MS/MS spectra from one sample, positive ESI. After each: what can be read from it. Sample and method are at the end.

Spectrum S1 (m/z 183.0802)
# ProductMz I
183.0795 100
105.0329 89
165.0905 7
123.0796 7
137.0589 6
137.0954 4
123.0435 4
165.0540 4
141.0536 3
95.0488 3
[M+H]+ of C13H10O, probably Benzophenone, O=C(c1ccccc1)c1ccccc1. Likely class: Benzene and substituted derivatives. Retention time: 0.1 min.
Candidates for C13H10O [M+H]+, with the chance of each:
- Benzophenone, O=C(c1ccccc1)c1ccccc1, p=0.85
- none of these, p=0.15
Assigned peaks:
- m/z 105.0329 C7H5O+ benzoyl
- m/z 183.0795 C13H11O+ precursor

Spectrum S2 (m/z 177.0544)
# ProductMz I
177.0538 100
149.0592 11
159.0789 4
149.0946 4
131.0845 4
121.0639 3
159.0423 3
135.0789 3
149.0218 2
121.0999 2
Neutral losses: CO to 149.0592. Small ions: 121.0639 C8H9O+. Retention time: 0.1 min.

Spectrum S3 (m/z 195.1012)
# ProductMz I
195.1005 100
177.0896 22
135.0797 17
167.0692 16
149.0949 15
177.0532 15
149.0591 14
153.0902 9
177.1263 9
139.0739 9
Ion C11H15O3+, likely [M+H]+ of C11H14O3; structure open. Retention time: 0.1 min.
Assigned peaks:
- m/z 135.0797 C9H11O+ loss of C2H4O2
- m/z 139.0739 C8H11O2+ loss of C3H4O
- m/z 149.0591 C9H9O2+ loss of C2H6O
- m/z 149.0949 C10H13O+ loss of CH2O2
- m/z 153.0902 C9H13O2+ loss of C2H2O
- m/z 167.0692 C9H11O3+ loss of C2H4
- m/z 177.0896 C11H13O2+ loss of H2O
- m/z 195.1005 C11H15O3+ precursor

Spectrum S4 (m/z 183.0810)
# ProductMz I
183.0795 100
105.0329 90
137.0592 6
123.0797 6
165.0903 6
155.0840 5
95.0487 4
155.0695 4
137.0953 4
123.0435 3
Unassigned. Retention time: 0.2 min.

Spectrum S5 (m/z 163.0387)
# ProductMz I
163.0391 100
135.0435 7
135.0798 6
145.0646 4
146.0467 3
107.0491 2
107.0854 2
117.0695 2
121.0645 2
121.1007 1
Tentative composition C9H7O3+. May be an in-source fragment. Retention time: 0.2 min.

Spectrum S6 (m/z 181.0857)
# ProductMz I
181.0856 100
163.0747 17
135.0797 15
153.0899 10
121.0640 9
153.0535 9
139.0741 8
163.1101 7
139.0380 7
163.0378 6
Ion C10H13O3+, likely [M+H]+ of C10H12O3; structure open. Retention time: 0.3 min.
Assigned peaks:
- m/z 121.0640 C8H9O+ loss of C2H4O2
- m/z 135.0797 C9H11O+ loss of CH2O2
- m/z 139.0380 C7H7O3+ loss of C3H6
- m/z 139.0741 C8H11O2+ loss of C2H2O
- m/z 153.0535 C8H9O3+ loss of C2H4
- m/z 153.0899 C9H13O2+ loss of CO
- m/z 163.0747 C10H11O2+ loss of H2O
- m/z 181.0856 C10H13O3+ precursor

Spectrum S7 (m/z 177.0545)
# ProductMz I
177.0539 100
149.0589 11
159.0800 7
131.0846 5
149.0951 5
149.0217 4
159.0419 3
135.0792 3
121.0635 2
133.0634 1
Neutral losses: CO to 149.0589. Retention time: 0.3 min.

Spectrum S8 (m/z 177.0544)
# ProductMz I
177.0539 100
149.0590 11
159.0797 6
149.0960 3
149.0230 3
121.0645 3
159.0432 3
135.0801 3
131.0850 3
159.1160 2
Neutral losses: H2O to 159.0432, CO to 149.0590, C2H4 to 149.0230. Small ions: 121.0645 C8H9O+. Retention time: 0.3 min.

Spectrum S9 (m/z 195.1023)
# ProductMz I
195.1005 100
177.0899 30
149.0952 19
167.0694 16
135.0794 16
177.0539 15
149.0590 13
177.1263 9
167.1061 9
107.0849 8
Small ions: 167.1061 C10H15O2+, 149.0952 C10H13O+, 135.0794 C9H11O+, 107.0849 C8H11+. Retention time: 0.3 min.

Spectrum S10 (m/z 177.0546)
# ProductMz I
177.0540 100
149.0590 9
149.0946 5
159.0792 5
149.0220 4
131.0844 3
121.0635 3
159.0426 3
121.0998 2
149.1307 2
Neutral losses: CO to 149.0590. Retention time: 0.5 min.

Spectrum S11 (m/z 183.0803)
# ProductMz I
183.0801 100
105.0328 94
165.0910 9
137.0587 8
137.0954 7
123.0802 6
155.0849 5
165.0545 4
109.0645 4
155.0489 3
[M+H]+ of C13H10O, probably Benzophenone, O=C(c1ccccc1)c1ccccc1. Likely class: Benzene and substituted derivatives. Retention time: 0.5 min.
Candidates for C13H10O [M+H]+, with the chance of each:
- Benzophenone, O=C(c1ccccc1)c1ccccc1, p=0.84
- none of these, p=0.16
Assigned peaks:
- m/z 105.0328 C7H5O+ benzoyl
- m/z 155.0849 C12H11+ loss of CO
- m/z 183.0801 C13H11O+ precursor

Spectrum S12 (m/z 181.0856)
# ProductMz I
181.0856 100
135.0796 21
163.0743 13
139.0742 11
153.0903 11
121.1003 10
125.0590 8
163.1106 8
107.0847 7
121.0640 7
Ion C10H13O3+, likely [M+H]+ of C10H12O3; structure open. Retention time: 0.5 min.
Assigned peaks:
- m/z 107.0847 C8H11+ loss of C2H2O3
- m/z 121.0640 C8H9O+ loss of C2H4O2
- m/z 125.0590 C7H9O2+ loss of C3H4O
- m/z 135.0796 C9H11O+ loss of CH2O2
- m/z 139.0742 C8H11O2+ loss of C2H2O
- m/z 153.0903 C9H13O2+ loss of CO
- m/z 163.0743 C10H11O2+ loss of H2O
- m/z 181.0856 C10H13O3+ precursor

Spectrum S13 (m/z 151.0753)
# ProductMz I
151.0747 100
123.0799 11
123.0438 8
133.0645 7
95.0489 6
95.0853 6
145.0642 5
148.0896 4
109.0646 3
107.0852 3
Ion C9H11O2+, likely [M+H]+ of C9H10O2; structure open. Retention time: 0.5 min.
Candidates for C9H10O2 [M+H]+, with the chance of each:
- 2-Ethyl-4-(2-furanyl)-2-propenal, CCC(C=O)=Cc1ccco1, p=0.22
- 3-ethenyl-5-propylidenefuran-2-one, C=CC1=CC(=CCC)OC1=O, p=0.06
- none of these, p=0.72
Assigned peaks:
- m/z 95.0489 C6H7O+ loss of C3H4O
- m/z 95.0853 C7H11+ loss of C2O2
- m/z 107.0852 C8H11+ loss of CO2
- m/z 109.0646 C7H9O+ loss of C2H2O
- m/z 123.0438 C7H7O2+ loss of C2H4
- m/z 123.0799 C8H11O+ loss of CO
- m/z 133.0645 C9H9O+ loss of H2O
- m/z 151.0747 C9H11O2+ precursor

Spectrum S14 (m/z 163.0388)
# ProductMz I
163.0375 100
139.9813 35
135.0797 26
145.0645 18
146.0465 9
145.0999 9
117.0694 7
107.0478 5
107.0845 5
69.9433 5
Tentative composition C9H7O3+. May be an in-source fragment. Retention time: 0.6 min.

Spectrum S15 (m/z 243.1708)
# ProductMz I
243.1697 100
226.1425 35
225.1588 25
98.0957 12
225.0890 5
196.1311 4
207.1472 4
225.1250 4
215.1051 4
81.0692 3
Small ions: 98.0957 C6H12N+, 81.0692 C6H9+. Retention time: 0.8 min.

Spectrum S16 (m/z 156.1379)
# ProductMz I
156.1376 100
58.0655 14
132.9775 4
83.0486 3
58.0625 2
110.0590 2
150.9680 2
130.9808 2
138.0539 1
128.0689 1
[M+H]+ of C9H17NO, probably Triacetonamine, CC1(C)CC(=O)CC(C)(C)N1. Retention time: 0.9 min.
Candidates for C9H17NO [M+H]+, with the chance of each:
- Triacetonamine, CC1(C)CC(=O)CC(C)(C)N1, p=0.74
- 3-amino-3,5,5-trimethylcyclohexan-1-one, CC1(C)CC(=O)CC(C)(N)C1, p=0.07
- 6-amino-2,6-dimethylhept-2-en-4-one, CC(C)=CC(=O)CC(C)(C)N, p=0.04
- none of these, p=0.15
Assigned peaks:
- m/z 58.0655 C3H8N+ loss of C6H10O
- m/z 83.0486 C5H7O+ loss of C4H11N
- m/z 156.1376 C9H18NO+ precursor

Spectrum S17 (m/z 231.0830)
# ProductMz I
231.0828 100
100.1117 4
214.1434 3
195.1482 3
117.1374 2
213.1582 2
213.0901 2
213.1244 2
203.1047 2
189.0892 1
Tentative composition C8H16NaO6+. Another ion of the same compound would help confirm this. Retention time: 1.1 min.

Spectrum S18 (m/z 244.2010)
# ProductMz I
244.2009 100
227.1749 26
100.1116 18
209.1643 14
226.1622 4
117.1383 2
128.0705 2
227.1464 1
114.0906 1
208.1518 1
[M+H]+ of C12H25N3O2; best candidate, uncertain: N'-(6-aminohexyl)hexanediamide, NCCCCCCNC(=O)CCCCC(N)=O. Retention time: 1.4 min.
Candidates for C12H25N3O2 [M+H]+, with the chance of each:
- N'-(6-aminohexyl)hexanediamide, NCCCCCCNC(=O)CCCCC(N)=O, p=0.50
- none of these, p=0.50
Assigned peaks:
- m/z 100.1116 C6H14N+
- m/z 117.1383 C6H17N2+
- m/z 128.0705 C6H10NO2+
- m/z 209.1643 C12H21N2O+ loss of H2O + NH3
- m/z 227.1749 C12H23N2O2+ loss of NH3
- m/z 244.2009 C12H26N3O2+ precursor

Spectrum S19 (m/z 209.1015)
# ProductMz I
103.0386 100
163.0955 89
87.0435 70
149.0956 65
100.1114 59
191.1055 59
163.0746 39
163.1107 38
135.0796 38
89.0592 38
Ion formula C8H17O6+; adduct and structure open. A better scan would help confirm this. Retention time: 1.6 min.

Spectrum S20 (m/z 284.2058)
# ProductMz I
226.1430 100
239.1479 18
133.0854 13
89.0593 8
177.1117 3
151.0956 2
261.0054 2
Tentative composition C12H30NO6+. Retention time: 1.7 min.

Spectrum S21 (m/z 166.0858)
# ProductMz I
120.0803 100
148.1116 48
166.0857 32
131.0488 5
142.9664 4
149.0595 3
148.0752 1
[M+H]+ of C9H11NO2, probably Phenylalanine, NC(Cc1ccccc1)C(=O)O. Retention time: 1.7 min.
Candidates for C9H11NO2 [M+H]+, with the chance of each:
- Phenylalanine, NC(Cc1ccccc1)C(=O)O, p=0.82
- none of these, p=0.18
Assigned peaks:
- m/z 120.0803 C8H10N+ phenylalanine immonium
- m/z 131.0488 C9H7O+ loss of H2O + NH3
- m/z 166.0857 C9H12NO2+ precursor

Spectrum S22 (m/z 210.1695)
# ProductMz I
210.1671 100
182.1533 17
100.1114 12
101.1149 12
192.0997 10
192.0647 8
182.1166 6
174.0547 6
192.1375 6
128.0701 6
Unassigned. Retention time: 1.8 min.

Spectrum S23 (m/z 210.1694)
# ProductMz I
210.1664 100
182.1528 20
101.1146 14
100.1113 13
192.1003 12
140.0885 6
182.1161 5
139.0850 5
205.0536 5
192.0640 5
Tentative composition C9H24NO4+. Another ion of the same compound would help confirm this. Retention time: 1.8 min.

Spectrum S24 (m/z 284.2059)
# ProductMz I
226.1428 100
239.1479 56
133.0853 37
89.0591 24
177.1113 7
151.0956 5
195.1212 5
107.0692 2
Tentative composition C12H30NO6+. Retention time: 1.8 min.
Candidates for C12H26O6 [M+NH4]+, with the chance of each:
- 3,6,9,12,15-Pentaoxaheptadecan-1-ol, CCOCCOCCOCCOCCOCCO, p=0.16
- none of these, p=0.84
Assigned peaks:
- m/z 89.0591 C4H9O2+
- m/z 133.0853 C6H13O3+
- m/z 151.0956 C6H15O4+
- m/z 195.1212 C8H19O5+ loss of C4H11NO
- m/z 239.1479 C10H23O6+ loss of C2H7N

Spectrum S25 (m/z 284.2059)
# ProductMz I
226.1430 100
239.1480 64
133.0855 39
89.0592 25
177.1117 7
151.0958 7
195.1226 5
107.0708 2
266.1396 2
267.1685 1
Tentative composition C12H30NO6+. Retention time: 1.9 min.
Candidates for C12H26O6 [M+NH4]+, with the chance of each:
- 3,6,9,12,15-Pentaoxaheptadecan-1-ol, CCOCCOCCOCCOCCOCCO, p=0.16
- none of these, p=0.84
Assigned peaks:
- m/z 89.0592 C4H9O2+
- m/z 133.0855 C6H13O3+
- m/z 151.0958 C6H15O4+
- m/z 195.1226 C8H19O5+ loss of C4H11NO
- m/z 239.1480 C10H23O6+ loss of C2H7N

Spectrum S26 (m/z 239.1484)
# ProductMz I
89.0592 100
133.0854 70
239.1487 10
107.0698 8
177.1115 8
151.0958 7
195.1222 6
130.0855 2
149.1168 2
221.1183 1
[M+H]+ of C10H22O6; best candidate, uncertain: pentaethylene glycol, OCCOCCOCCOCCOCCO. Likely class: Organooxygen compounds. Retention time: 1.9 min.
Candidates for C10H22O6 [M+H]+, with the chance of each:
- pentaethylene glycol, OCCOCCOCCOCCOCCO, p=0.61
- none of these, p=0.39
Assigned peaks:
- m/z 89.0592 C4H9O2+
- m/z 107.0698 C4H11O3+
- m/z 133.0854 C6H13O3+
- m/z 151.0958 C6H15O4+ loss of C4H8O2
- m/z 177.1115 C8H17O4+ loss of C2H6O2
- m/z 195.1222 C8H19O5+ loss of C2H4O
- m/z 239.1487 C10H23O6+ precursor

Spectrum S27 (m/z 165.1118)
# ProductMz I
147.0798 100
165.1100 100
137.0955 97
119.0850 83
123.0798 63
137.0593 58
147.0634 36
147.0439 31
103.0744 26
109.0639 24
Unassigned. Retention time: 2.0 min.

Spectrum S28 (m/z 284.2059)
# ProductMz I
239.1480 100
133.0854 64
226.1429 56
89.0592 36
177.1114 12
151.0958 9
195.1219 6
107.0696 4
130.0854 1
Tentative composition C12H30NO6+. Retention time: 2.0 min.
Candidates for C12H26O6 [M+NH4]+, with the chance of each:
- 3,6,9,12,15-Pentaoxaheptadecan-1-ol, CCOCCOCCOCCOCCOCCO, p=0.16
- none of these, p=0.84
Assigned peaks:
- m/z 89.0592 C4H9O2+
- m/z 133.0854 C6H13O3+
- m/z 151.0958 C6H15O4+
- m/z 195.1219 C8H19O5+ loss of C4H11NO
- m/z 239.1480 C10H23O6+ loss of C2H7N

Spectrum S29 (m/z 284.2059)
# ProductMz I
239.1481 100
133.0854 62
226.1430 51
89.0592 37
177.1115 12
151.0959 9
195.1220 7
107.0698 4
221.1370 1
Tentative composition C12H30NO6+. Retention time: 2.1 min.
Candidates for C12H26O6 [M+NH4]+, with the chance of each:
- 3,6,9,12,15-Pentaoxaheptadecan-1-ol, CCOCCOCCOCCOCCOCCO, p=0.15
- none of these, p=0.85
Assigned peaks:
- m/z 89.0592 C4H9O2+
- m/z 133.0854 C6H13O3+
- m/z 151.0959 C6H15O4+
- m/z 195.1220 C8H19O5+ loss of C4H11NO
- m/z 239.1481 C10H23O6+ loss of C2H7N

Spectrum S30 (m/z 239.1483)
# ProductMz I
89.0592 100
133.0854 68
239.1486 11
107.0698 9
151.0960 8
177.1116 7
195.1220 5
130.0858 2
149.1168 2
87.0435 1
[M+H]+ of C10H22O6; best candidate, uncertain: pentaethylene glycol, OCCOCCOCCOCCOCCO. Likely class: Organooxygen compounds. Retention time: 2.1 min.
Candidates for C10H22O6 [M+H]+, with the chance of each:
- pentaethylene glycol, OCCOCCOCCOCCOCCO, p=0.61
- none of these, p=0.39
Assigned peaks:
- m/z 89.0592 C4H9O2+
- m/z 107.0698 C4H11O3+
- m/z 133.0854 C6H13O3+
- m/z 151.0960 C6H15O4+ loss of C4H8O2
- m/z 177.1116 C8H17O4+ loss of C2H6O2
- m/z 195.1220 C8H19O5+ loss of C2H4O
- m/z 239.1486 C10H23O6+ precursor

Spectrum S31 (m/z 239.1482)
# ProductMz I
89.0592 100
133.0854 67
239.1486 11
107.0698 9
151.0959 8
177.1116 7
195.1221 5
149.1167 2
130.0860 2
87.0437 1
[M+H]+ of C10H22O6; best candidate, uncertain: pentaethylene glycol, OCCOCCOCCOCCOCCO. Likely class: Organooxygen compounds. Retention time: 2.2 min.
Candidates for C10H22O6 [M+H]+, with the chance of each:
- pentaethylene glycol, OCCOCCOCCOCCOCCO, p=0.61
- none of these, p=0.39
Assigned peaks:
- m/z 89.0592 C4H9O2+
- m/z 107.0698 C4H11O3+
- m/z 133.0854 C6H13O3+
- m/z 151.0959 C6H15O4+ loss of C4H8O2
- m/z 177.1116 C8H17O4+ loss of C2H6O2
- m/z 195.1221 C8H19O5+ loss of C2H4O
- m/z 239.1486 C10H23O6+ precursor

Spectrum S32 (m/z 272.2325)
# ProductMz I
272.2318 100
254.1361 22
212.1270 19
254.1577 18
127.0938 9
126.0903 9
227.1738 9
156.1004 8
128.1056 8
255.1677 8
Tentative composition C14H30N3O2+. A better scan would help confirm this. Retention time: 2.2 min.

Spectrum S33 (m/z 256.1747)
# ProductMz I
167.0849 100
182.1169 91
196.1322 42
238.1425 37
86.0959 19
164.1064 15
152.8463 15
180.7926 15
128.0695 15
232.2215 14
Tentative composition C10H26NO6+. Another ion of the same compound would help confirm this. Retention time: 2.2 min.

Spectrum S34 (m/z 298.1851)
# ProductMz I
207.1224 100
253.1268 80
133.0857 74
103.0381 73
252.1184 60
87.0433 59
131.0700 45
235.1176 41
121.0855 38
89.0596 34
Ion C12H28NO7+, likely [M+NH4]+ of C12H24O7; structure open. Retention time: 2.3 min.
Candidates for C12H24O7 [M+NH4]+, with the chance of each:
- CCOC(=O)COCCOCCOCCOCCO, p=0.26
- none of these, p=0.74
Assigned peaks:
- m/z 87.0433 C4H7O2+
- m/z 89.0596 C4H9O2+
- m/z 103.0381 C4H7O3+
- m/z 121.0855 C5H13O3+
- m/z 131.0700 C6H11O3+
- m/z 133.0857 C6H13O3+
- m/z 207.1224 C9H19O5+ loss of C3H9NO2
- m/z 253.1268 C10H21O7+ loss of C2H7N

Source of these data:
Source given for the study: environmental samples
Mass spectrometer: LTQ Orbitrap Elite
Study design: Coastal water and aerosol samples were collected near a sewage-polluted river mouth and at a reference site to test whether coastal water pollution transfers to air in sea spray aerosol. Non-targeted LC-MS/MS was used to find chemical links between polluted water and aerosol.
Run details: material: sea spray aerosol on filter
Project: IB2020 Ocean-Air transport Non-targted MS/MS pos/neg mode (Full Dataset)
